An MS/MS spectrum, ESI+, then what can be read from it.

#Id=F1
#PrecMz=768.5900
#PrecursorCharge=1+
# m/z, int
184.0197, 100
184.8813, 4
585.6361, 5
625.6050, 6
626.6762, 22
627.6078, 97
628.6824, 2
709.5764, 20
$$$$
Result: Ion formula probably C44H83NO7P+. A better scan would help confirm this. Some main peaks are unassigned, so the spectrum may be mixed. tR 3331 s.

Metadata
Source: Homo sapiens
Mass spectrometer: LTQ Orbitrap Velos
Preparation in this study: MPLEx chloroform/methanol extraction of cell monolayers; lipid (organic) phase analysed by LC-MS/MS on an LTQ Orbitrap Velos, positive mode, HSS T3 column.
Sample: material: primary human airway epithelial cells; treatment: mock infection; method: lipidomics LC-MS/MS positive mode, HSS T3 column, LTQ Orbitrap Velos; time: 0 h
Study: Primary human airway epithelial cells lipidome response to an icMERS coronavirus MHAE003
